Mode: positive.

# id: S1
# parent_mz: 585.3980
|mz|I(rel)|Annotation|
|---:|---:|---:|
|227.201|2|C14H27O2+|
|261.130|1|C10H22NaO6+|
|275.109|3|C10H20NaO7+|
|276.114|1||
|301.126|1|C12H22NaO7+|
|311.291|1||
|312.297|1||
|313.301|1||
|319.136|13|C12H24NaO8+|
|320.139|1||
|527.390|5|C28H56NaO7+ (loss of C2H2O2)|
|528.396|2||
|541.375|1||
|583.412|1||
|585.398|100|C30H58NaO9+ precursor|
Call: [M+Na]+ of C30H58O9; probably CCCCCCCCCCCCCCCCCC(=O)OCCOCCOCCOCCOCCOCC(=O)O or a near isomer. Observed at 6.5 min.
Chance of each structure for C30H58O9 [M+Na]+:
- CCCCCCCCCCCCCCCCCC(=O)OCCOCCOCCOCCOCCOCC(=O)O, p=71%
- none of these, p=29%

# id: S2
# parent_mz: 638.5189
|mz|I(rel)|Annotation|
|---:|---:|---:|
|89.059|5||
|133.085|8||
|171.139|21|C10H19O2+|
|177.114|4||
|199.170|23|C12H23O2+|
|227.201|25|C14H27O2+|
|228.203|3||
|311.295|100|C20H39O2+|
|312.296|18||
|593.461|7|C32H65O9+ (loss of C2H7N)|
|638.520|61|C34H72NO9+ precursor|
Call: [M+NH4]+ of C34H68O9; probably CCCCCCCCCCCCCCCCCC(=O)OCCOCCOCCOCCOCCOCCOCCOCC or a near isomer. Observed at 6.5 min.
Chance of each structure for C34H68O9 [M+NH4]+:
- CCCCCCCCCCCCCCCCCC(=O)OCCOCCOCCOCCOCCOCCOCCOCC, p=72%
- none of these, p=28%

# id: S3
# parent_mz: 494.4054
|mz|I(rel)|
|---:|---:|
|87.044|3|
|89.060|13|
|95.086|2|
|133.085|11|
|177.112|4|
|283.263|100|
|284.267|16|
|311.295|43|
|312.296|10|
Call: Composition C26H56NO7+; not identified further. Some main peaks are unassigned, so the spectrum may be mixed. Observed at 6.0 min.

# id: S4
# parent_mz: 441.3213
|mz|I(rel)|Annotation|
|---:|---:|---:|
|85.100|29|C6H13+|
|89.060|70||
|90.063|13||
|91.053|14|C7H7+|
|121.064|80|C8H9O+|
|121.102|14||
|127.149|11||
|133.086|69||
|135.079|18||
|147.079|12||
|165.091|70|C10H13O2+|
|177.114|15||
|209.118|47|C12H17O3+|
|291.231|65|C19H31O2+ (loss of C6H14O4)|
|292.234|16||
|315.179|100|C16H27O6+ (loss of C9H18)|
|316.182|17||
|439.267|63||
Call: [M+H]+ of C25H44O6; a weak lead is CCCCCCCCCc1ccc(OCCOCCOCCOCCOCCO)cc1 or something close to it. Observed at 4.7 min.
Chance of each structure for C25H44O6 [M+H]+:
- CCCCCCC(C)(C)c1ccc(OCCOCCOCCOCCOCCO)cc1, p=23%
- CCCCCCCCCc1ccc(OCCOCCOCCOCCOCCO)cc1, p=22%
- none of these, p=55%

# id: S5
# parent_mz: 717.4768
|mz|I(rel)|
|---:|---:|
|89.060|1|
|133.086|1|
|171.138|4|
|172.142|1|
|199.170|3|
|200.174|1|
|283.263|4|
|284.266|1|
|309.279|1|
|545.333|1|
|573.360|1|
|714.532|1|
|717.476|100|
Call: By mass alone: 89.060 C4H9O2+. Possible markers: 89.060 (polyethylene glycol unit). Formula candidates: C38H69O12+, score 0.15. Observed at 5.7 min.

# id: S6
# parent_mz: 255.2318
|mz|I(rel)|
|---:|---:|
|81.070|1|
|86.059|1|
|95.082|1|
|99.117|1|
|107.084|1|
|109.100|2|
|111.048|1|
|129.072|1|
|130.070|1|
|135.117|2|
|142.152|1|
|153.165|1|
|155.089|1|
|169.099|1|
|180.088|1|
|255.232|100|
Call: Ion C16H31O2+, likely [M+H]+ of C16H30O2; structure open. Observed at 5.4 min.

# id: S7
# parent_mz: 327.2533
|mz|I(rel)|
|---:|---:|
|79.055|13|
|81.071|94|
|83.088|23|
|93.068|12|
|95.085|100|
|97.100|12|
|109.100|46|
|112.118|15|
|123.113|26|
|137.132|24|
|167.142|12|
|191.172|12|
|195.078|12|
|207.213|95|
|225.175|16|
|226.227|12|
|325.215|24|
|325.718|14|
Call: Composition C19H35O4+; not identified further. Observed at 5.3 min.

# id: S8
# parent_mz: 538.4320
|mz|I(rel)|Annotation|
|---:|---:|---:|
|89.060|6||
|133.085|5||
|177.112|3||
|283.263|100|C18H35O2+|
|284.267|18||
|311.295|11||
|312.297|2||
|521.407|4||
Call: [M+NH4]+ of C28H56O8; probably CCCCCCCCCCCCCCCC(=O)OCCOCCOCCOCCOCCOCCO or a near isomer. Observed at 5.9 min.
Chance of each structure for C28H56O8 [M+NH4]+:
- CCCCCCCCCCCCCCCC(=O)OCCOCCOCCOCCOCCOCCO, p=72%
- none of these, p=28%

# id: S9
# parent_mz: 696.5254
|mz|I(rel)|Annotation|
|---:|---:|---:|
|95.086|4||
|133.085|4||
|143.106|7|C8H15O2+|
|171.138|100|C10H19O2+|
|172.143|13||
|221.138|4||
|227.201|94|C14H27O2+|
|228.203|15||
|229.203|4||
|255.231|5|C16H31O2+|
|283.265|6||
|285.206|3||
|311.293|52|C20H39O2+|
|312.299|11||
|359.279|3||
|681.521|4||
|693.443|4||
|696.529|54|C36H74NO11+ precursor|
Call: [M+NH4]+ of C36H70O11; a weak lead is CCCCCCCCCCCC(=O)OCCOCCOCCOCCOCCOCCOCCOCCOC(=O)CCCCCCC or something close to it. Observed at 6.5 min.
Chance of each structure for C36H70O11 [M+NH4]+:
- CCCCCCCCCCCC(=O)OCCOCCOCCOCCOCCOCCOCCOCCOC(=O)CCCCCCC, p=70%
- CCCCCCCCCCCC(=O)OCCOCCOCCOCCOCCOCCOCCOCCOC(=O)C(CC)CCCC, p=6%
- none of these, p=24%

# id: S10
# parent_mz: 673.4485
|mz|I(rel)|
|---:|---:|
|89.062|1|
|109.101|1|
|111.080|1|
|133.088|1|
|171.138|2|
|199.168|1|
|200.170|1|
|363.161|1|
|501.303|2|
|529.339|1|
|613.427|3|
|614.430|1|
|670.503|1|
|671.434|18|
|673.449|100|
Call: Ion C34H66NaO11+, likely [M+Na]+ of C34H66O11; structure open. Observed at 5.8 min.

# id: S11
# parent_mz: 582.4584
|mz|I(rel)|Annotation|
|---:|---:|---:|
|89.059|4||
|133.086|4|C6H13O3+|
|177.112|2||
|283.263|100|C18H35O2+|
|284.267|17||
|565.432|7|C30H61O9+ (loss of NH3)|
|582.458|4|C30H64NO9+ precursor|
Call: [M+NH4]+ of C30H60O9; probably CCCCCCCCCCCCCCCC(=O)OCCOCCOCCOCCOCCOCCOCCO or a near isomer. Class: Fatty Acyls. Observed at 5.8 min.
Chance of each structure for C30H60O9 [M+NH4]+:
- CCCCCCCCCCCCCCCC(=O)OCCOCCOCCOCCOCCOCCOCCO, p=75%
- none of these, p=25%

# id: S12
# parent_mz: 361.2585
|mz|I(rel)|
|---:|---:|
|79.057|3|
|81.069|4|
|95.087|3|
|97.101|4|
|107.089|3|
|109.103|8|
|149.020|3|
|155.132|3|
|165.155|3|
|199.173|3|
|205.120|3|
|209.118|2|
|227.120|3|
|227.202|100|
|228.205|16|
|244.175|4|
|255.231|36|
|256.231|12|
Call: Formula candidates: C19H37O6+, score 0.24. Observed at 5.4 min.

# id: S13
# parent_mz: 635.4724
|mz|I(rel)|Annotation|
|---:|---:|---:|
|171.138|95|C10H19O2+|
|172.141|10||
|227.200|100|C14H27O2+|
|228.203|14||
Call: [M+H]+ of C34H66O10; a weak lead is CCCCCCCCCCCC(=O)OCCOCCOCCOCCOCCOCCOCCOC(=O)CCCCCCC or something close to it. Observed at 6.6 min.
Chance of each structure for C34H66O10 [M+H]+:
- CCCCCCCCCCCC(=O)OCCOCCOCCOCCOCCOCCOCCOC(=O)CCCCCCC, p=69%
- none of these, p=31%

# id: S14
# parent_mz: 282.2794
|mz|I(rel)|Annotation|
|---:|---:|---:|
|81.069|9|C6H9+|
|83.086|37|C6H11+ (loss of C12H25NO)|
|85.102|11|C6H13+ (loss of C12H23NO)|
|86.058|8||
|95.087|9||
|97.101|11|C7H13+ (loss of C11H23NO)|
|107.086|9|C8H11+ (loss of C10H25NO)|
|125.130|7||
|135.117|11|C10H15+ (loss of C8H21NO)|
|149.130|7||
|170.153|12||
|184.169|7|C11H22NO+ (loss of C7H14)|
|209.189|7|C14H25O+ (loss of C4H11N)|
|226.223|11||
|247.240|26||
|248.243|8||
|265.253|18|C18H33O+ (loss of NH3)|
|282.281|100|C18H36NO+ precursor|
Call: Tentatively the lipid FA 18:1 amide (C18H35NO, [M+H]+). This scan alone may not settle the call. Observed at 6.0 min.

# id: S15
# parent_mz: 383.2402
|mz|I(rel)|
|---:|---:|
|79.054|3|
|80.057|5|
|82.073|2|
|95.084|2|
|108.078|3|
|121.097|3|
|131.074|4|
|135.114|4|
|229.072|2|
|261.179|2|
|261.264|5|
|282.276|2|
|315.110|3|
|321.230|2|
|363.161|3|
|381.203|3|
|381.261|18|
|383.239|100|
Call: Composition C19H36NaO6+; not identified further. Another ion of the same compound would help confirm this. Observed at 5.4 min.

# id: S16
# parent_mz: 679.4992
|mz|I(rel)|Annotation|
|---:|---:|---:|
|171.138|93|C10H19O2+|
|172.142|8||
|199.169|9|C12H23O2+|
|227.200|100|C14H27O2+|
|228.204|14||
|311.294|17|C20H39O2+|
|312.298|2||
|676.450|3||
Call: [M+H]+ of C36H70O11; probably CCCCCCCCCCCC(=O)OCCOCCOCCOCCOCCOCCOCCOCCOC(=O)CCCCCCC or a near isomer. Observed at 6.4 min.
Chance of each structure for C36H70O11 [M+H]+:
- CCCCCCCCCCCC(=O)OCCOCCOCCOCCOCCOCCOCCOCCOC(=O)CCCCCCC, p=74%
- none of these, p=26%

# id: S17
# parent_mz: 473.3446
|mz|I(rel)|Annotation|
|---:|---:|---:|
|79.056|3||
|81.069|2|C6H9+|
|83.086|2|C6H11+|
|89.059|3||
|91.053|2|C7H7+|
|95.084|2||
|119.087|4||
|123.119|2||
|133.086|2||
|147.117|4|C11H15+|
|161.134|2||
|163.150|2||
|231.211|14|C17H27+|
|232.214|4||
|233.220|4||
|255.231|4|C16H31O2+|
|363.170|2||
|473.346|100|C24H50NaO7+ precursor|
Call: Best ion formula, uncertain: C24H50NaO7+. Another ion of the same compound would help confirm this. Observed at 4.8 min.

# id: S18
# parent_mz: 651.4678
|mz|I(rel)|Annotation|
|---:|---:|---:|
|89.059|5|C4H9O2+|
|103.038|2||
|133.086|6|C6H13O3+|
|171.138|97|C10H19O2+|
|172.141|7||
|199.169|100|C12H23O2+|
|200.172|11||
|283.262|4||
|309.279|92|C20H37O2+|
|310.283|16||
|441.353|2||
|635.475|7||
|636.474|2||
Call: Ion C34H67O11+, likely [M+H]+ of C34H66O11; structure open. Observed at 5.8 min.
Chance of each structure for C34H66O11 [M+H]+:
- CCCCCCCCCC(=O)OCCOCCOCCOCCOCCOCCOCCOCCOC(=O)CCCCCCC, p=19%
- CCCCCCCCC=CCCCCCCCC(=O)OCCOCCOCCOCCOCCOCCOCCOCCOO (in silico), p=3%
- CCCCCCC(O)CC=CCCCCCCCC(=O)OCCOCCOCCOCCOCCOCCOCCOCCO (in silico), p=3%
- none of these, p=75%

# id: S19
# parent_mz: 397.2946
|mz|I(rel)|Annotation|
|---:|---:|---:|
|85.101|16|C6H13+|
|89.058|25||
|91.054|14|C7H7+|
|119.047|6||
|121.064|59|C8H9O+|
|127.145|10||
|131.086|11|C10H11+|
|133.087|41||
|135.077|6||
|149.094|8||
|165.089|48||
|166.093|10||
|177.114|14||
|183.099|12||
|209.118|22|C12H17O3+ (loss of C11H24O2)|
|271.153|100|C14H23O5+ (loss of C9H18)|
|272.156|19||
|291.230|14|C19H31O2+ (loss of C4H10O3)|
Call: [M+H]+ of C23H40O5; a weak lead is CCCCCCC(C)(C)c1ccc(OCCOCCOCCOCCO)cc1 or something close to it. Observed at 4.8 min.
Chance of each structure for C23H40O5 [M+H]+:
- CCCCCCC(C)(C)c1ccc(OCCOCCOCCOCCO)cc1, p=38%
- CCCC(C)(CC(C)C)c1ccc(OCCOCCOCCOCCO)cc1, p=5%
- CCC(C)CCC(CC)c1ccc(OCCOCCOCCOCCO)cc1, p=4%
- none of these, p=53%

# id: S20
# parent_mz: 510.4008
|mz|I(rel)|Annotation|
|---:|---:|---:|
|89.060|3||
|133.085|2||
|255.232|100|C16H31O2+|
|256.235|18||
|493.373|4||
Call: [M+NH4]+ of C26H52O8; a weak lead is CCCCCCCCCCCCCC(=O)OCCOCCOCCOCCOCCOCCO or something close to it. Observed at 5.2 min.
Chance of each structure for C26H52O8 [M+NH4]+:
- CCCCCCCCCCCCCC(=O)OCCOCCOCCOCCOCCOCCO, p=60%
- none of these, p=40%

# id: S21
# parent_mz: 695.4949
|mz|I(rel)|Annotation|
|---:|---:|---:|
|89.060|5|C4H9O2+|
|133.086|4|C6H13O3+|
|177.111|2||
|311.295|100|C20H39O2+|
|312.297|13||
|681.514|6||
|682.517|2||
Call: [M+H]+ of C36H70O12; probably CCCCCCCCCCCCCCCCCC(=O)OCCOCCOCCOCCOCCOCCOCCOCCOCC(=O)O or a near isomer. Observed at 6.3 min.
Chance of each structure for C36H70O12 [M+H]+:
- CCCCCCCCCCCCCCCCCC(=O)OCCOCCOCCOCCOCCOCCOCCOCCOCC(=O)O, p=71%
- none of these, p=29%

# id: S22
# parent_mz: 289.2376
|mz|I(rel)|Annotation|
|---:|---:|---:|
|85.101|3||
|95.085|4|C7H11+ (loss of C9H22O4)|
|109.100|3||
|183.175|11|C12H23O+ (loss of C4H10O3)|
|227.201|100|C14H27O2+ (loss of C2H6O2)|
|228.203|16||
Call: [M+H]+ of C16H32O4; probably Diethylene glycol monolaurate, CCCCCCCCCCCC(=O)OCCOCCO or a near isomer. Observed at 4.8 min.
Chance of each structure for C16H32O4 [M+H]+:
- Diethylene glycol monolaurate, CCCCCCCCCCCC(=O)OCCOCCO, p=74%
- none of these, p=26%

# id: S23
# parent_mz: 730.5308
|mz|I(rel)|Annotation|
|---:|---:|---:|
|89.060|6|C4H9O2+|
|133.086|5|C6H13O3+|
|177.111|3||
|255.232|100|C16H31O2+|
|256.235|18||
|713.504|5|C36H73O13+ (loss of NH3)|
|730.530|13|C36H76NO13+ precursor|
Call: [M+NH4]+ of C36H72O13; probably CCCCCCCCCCCCCC(=O)OCCOCCOCCOCCOCCOCCOCCOCCOCCOCCOCCO or a near isomer. Observed at 5.0 min.
Chance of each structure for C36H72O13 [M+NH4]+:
- CCCCCCCCCCCCCC(=O)OCCOCCOCCOCCOCCOCCOCCOCCOCCOCCOCCO, p=73%
- none of these, p=27%

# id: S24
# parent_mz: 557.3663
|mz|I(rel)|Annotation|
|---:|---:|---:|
|89.062|2||
|107.070|1|C4H11O3+|
|117.090|2||
|119.084|1|C9H11+|
|133.084|1||
|135.114|1||
|177.114|1||
|275.109|3|C10H20NaO7+|
|285.273|1||
|311.296|10|C20H39O2+|
|312.307|1||
|315.302|2||
|319.137|10||
|320.133|1||
|499.359|3||
|513.333|2||
|555.382|3||
|557.366|100|C28H54NaO9+ precursor|
Call: [M+Na]+ of C28H54O9; a weak lead is CCCCCCCCCCCCCCCC(=O)OCCOCCOCCOCCOCCOCC(=O)O or something close to it. This scan alone may not settle the call. Observed at 5.9 min.
Chance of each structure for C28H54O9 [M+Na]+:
- CCCCCCCCCCCCCCCC(=O)OCCOCCOCCOCCOCCOCC(=O)O, p=69%
- none of these, p=31%

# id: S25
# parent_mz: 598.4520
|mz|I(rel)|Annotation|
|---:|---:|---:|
|89.060|4||
|133.086|5|C6H13O3+|
|177.112|2||
|255.232|100|C16H31O2+|
|256.235|16||
|581.425|7|C30H61O10+ (loss of NH3)|
|598.452|5|C30H64NO10+ precursor|
Call: [M+NH4]+ of C30H60O10; probably CCCCCCCCCCCCCC(=O)OCCOCCOCCOCCOCCOCCOCCOCCO or a near isomer. Class: Fatty Acyls. Observed at 5.1 min.
Chance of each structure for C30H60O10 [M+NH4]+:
- CCCCCCCCCCCCCC(=O)OCCOCCOCCOCCOCCOCCOCCOCCO, p=74%
- none of these, p=26%

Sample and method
MS platform: maXis
Method: RP C18 LC-MS/MS positive, maXis qTOF
Run type: blank
Dataset: AMG 500 antibiotics 09222016
MassIVE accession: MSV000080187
